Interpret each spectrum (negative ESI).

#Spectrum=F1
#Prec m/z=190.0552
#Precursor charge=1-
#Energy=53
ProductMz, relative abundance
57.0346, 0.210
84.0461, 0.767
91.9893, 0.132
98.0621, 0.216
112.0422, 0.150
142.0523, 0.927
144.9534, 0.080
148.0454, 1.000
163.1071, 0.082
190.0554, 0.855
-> Mass differences fit C2H2O to 148.0454, CH4S to 142.0523. Small ions: 84.0461 C4H6NO-, 57.0346 C3H5O-. RT 1.5 min.

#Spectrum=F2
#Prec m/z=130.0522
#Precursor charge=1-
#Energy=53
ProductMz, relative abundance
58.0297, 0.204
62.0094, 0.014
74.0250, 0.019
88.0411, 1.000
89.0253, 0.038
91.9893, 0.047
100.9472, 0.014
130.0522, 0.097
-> Mass differences fit C2H2O to 88.0411. Small ions: 58.0297 C2H4NO-. RT 1.6 min.

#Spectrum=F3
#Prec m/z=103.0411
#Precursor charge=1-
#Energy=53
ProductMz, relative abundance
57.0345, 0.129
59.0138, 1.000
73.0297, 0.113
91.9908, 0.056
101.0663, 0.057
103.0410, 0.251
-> Mass differences fit CH2O to 73.0297. Small ions: 73.0297 C3H5O2-, 59.0138 C2H3O2-, 57.0345 C3H5O-. RT 1.5 min.

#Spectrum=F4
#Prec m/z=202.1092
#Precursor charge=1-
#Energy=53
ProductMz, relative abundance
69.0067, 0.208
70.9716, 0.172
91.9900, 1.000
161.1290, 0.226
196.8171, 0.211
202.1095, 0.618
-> Tentative composition C9H16NO4-. A better scan would help confirm this. (p = 0.63). RT 1.5 min.

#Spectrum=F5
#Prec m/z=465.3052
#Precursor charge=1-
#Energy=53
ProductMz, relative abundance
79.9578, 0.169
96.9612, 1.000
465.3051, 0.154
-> Likely cholesterol sulfate, CC(C)CCCC(C)C1CCC2C3CC=C4CC(OS(=O)(=O)O)CCC4(C)C3CCC12C or a close isomer (C27H46O4S, [M-H]-). Likely class: Steroids and steroid derivatives. A better scan would help confirm this. (p = 0.79). RT 1.5 min.
Chance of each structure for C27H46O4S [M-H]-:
  cholesterol sulfate, CC(C)CCCC(C)C1CCC2C3CC=C4CC(OS(=O)(=O)O)CCC4(C)C3CCC12C: 0.42
  something else: 0.58
Peaks:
  96.9612 = HO4S-
  465.3051 = C27H45O4S- precursor

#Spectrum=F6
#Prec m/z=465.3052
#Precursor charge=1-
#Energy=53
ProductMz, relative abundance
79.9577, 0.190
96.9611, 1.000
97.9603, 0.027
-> Likely cholesterol sulfate, CC(C)CCCC(C)C1CCC2C3CC=C4CC(OS(=O)(=O)O)CCC4(C)C3CCC12C or a close isomer (C27H46O4S, [M-H]-). Likely class: Steroids and steroid derivatives. A better scan would help confirm this. (p = 0.79). RT 1.5 min.
Chance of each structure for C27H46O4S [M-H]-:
  cholesterol sulfate, CC(C)CCCC(C)C1CCC2C3CC=C4CC(OS(=O)(=O)O)CCC4(C)C3CCC12C: 0.46
  something else: 0.54
Peaks:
  96.9611 = HO4S-

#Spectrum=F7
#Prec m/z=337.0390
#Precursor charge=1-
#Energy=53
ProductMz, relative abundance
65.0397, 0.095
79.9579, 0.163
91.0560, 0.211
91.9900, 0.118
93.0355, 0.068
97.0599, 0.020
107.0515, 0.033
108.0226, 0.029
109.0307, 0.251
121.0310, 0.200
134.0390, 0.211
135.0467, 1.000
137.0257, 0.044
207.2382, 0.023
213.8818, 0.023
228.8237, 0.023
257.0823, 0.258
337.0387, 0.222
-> C15H13O7S-; most likely C15H14O7S as [M-H]-. No structure assigned. RT 1.7 min.

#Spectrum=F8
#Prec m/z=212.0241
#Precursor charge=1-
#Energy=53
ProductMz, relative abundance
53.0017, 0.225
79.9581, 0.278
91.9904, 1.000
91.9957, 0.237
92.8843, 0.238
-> Likely inorganic or metal-containing ion. A better scan would help confirm this. (p = 0.78). RT 1.6 min.

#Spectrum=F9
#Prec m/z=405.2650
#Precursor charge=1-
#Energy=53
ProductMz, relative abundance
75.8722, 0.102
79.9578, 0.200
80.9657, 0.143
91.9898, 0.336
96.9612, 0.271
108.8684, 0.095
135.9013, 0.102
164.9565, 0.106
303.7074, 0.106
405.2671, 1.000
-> Tentative composition C24H37O5-. A better scan would help confirm this. RT 1.5 min.

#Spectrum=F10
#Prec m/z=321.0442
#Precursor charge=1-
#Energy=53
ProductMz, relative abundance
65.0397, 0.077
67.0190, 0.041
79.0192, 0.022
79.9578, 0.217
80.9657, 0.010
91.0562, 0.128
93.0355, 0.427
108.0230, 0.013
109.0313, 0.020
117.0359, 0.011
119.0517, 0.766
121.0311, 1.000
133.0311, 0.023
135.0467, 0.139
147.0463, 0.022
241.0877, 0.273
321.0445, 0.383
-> Ion formula C15H13O6S-; adduct and structure open. RT 1.6 min.

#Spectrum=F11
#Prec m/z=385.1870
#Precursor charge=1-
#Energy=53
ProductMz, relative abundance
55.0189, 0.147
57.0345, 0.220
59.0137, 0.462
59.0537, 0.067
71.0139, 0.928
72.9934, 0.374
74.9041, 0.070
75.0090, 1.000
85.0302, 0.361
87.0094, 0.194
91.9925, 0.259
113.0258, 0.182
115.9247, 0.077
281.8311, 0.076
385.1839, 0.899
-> Tentative formulas, best first: C19H29O8- 0.89. The first would be C19H30O8 as [M-H]-. Assuming C19H29O8-: main product ions: 87.0094 C3H3O3-, 85.0302 C4H5O2-, 75.0090 C2H3O3-, 72.9934 C2HO3-, 71.0139 C3H3O2-, 59.0137 C2H3O2-, 57.0345 C3H5O-, 55.0189 C3H3O-. RT 1.7 min.

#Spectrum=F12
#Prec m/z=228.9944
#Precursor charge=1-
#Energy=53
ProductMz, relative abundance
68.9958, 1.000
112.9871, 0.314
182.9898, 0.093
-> Tentative composition C4H3F6O4-. (p = 0.84). RT 1.6 min.
Peaks:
  68.9958 = CF3- loss of C3H3F3O4
  182.9898 = C3HF6O2- loss of CH2O2

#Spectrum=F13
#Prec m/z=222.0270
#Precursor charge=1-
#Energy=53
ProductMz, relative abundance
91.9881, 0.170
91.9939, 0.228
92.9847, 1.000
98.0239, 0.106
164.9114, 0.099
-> C7H12NO3S2-; most likely C7H13NO3S2 as [M-H]-. No structure assigned. Likely class: Carboxylic acids and derivatives. A better scan would help confirm this. (p = 0.77). RT 1.5 min.
Chance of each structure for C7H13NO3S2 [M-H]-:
  2-acetamido-3-(methylsulfanylmethylsulfanyl)propanoic acid, CSCSCC(NC(C)=O)C(=O)O: 0.39
  CCSSCC(NC(C)=O)C(=O)O (in silico): 0.03
  something else: 0.58
Peaks:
  92.9847 = C2H5S2- loss of C5H7NO3

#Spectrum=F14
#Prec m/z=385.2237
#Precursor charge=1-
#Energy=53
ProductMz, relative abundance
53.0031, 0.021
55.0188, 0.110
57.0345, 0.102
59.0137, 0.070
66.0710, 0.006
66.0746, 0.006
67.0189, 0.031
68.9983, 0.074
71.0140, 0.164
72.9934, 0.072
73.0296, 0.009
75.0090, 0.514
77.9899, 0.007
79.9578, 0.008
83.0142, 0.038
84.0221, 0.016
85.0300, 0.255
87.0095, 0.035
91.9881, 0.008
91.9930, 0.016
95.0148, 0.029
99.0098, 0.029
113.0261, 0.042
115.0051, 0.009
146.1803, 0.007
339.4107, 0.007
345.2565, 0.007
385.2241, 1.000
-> Tentative composition C20H33O7-. (p = 0.67). RT 1.6 min.
Peaks:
  53.0031 = C3HO-
  55.0188 = C3H3O-
  57.0345 = C3H5O-
  59.0137 = C2H3O2-
  67.0189 = C4H3O-
  68.9983 = C3HO2-
  71.0140 = C3H3O2-
  72.9934 = C2HO3-
  75.0090 = C2H3O3-
  83.0142 = C4H3O2-
  85.0300 = C4H5O2-
  87.0095 = C3H3O3-
  95.0148 = C5H3O2-
  99.0098 = C4H3O3-
  385.2241 = C20H33O7- precursor

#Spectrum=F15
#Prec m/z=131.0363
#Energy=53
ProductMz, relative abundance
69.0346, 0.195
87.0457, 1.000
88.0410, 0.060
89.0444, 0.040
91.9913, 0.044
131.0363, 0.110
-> Mass differences fit CO2 to 87.0457. Small ions: 87.0457 C4H7O2-, 69.0346 C4H5O-. RT 1.6 min.

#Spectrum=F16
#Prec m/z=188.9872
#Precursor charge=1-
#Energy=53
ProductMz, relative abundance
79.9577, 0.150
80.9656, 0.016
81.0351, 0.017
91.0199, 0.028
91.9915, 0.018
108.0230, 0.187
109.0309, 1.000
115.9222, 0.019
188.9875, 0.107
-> C6H5O5S-; most likely C6H6O5S as [M-H]-. No structure assigned. RT 1.5 min.

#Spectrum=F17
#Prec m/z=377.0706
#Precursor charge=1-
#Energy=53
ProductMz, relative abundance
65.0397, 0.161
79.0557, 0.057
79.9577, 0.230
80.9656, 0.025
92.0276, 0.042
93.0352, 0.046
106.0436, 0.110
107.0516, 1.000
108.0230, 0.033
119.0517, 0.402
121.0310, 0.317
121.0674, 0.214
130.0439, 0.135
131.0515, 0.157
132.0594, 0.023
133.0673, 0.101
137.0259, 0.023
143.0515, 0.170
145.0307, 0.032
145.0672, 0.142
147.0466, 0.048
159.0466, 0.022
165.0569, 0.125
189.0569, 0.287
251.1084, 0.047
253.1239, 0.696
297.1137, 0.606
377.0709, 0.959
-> C18H17O7S-; most likely C18H18O7S as [M-H]-. No structure assigned. RT 1.5 min.

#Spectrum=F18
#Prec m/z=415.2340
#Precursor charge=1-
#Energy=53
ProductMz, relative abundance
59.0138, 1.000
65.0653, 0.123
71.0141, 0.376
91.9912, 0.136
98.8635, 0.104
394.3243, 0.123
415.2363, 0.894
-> Tentative composition C21H35O8-. (p = 0.90). RT 1.6 min.
Peaks:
  59.0138 = C2H3O2-
  71.0141 = C3H3O2-
  415.2363 = C21H35O8- precursor

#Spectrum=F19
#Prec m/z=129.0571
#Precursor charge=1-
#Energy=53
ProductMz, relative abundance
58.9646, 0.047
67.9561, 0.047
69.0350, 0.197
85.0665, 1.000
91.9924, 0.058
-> Mass differences fit CO2 to 85.0665, C2H4O2 to 69.0350. Small ions: 85.0665 C5H9O-, 69.0350 C4H5O-. RT 1.4 min.

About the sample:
Organism: Mus musculus
Instrument: Thermo Q Exactive Orbitrap
Material: duodenum intestinal content
Treatment: vehicle (saline)
Time: 4 h after injection
Sample: sample source: Intestinal content; treatment group: Vehicle; chromatography: HILIC; Merck SeQuant ZIC-HILIC (150 x 2.1 mm, 5 µm)
Data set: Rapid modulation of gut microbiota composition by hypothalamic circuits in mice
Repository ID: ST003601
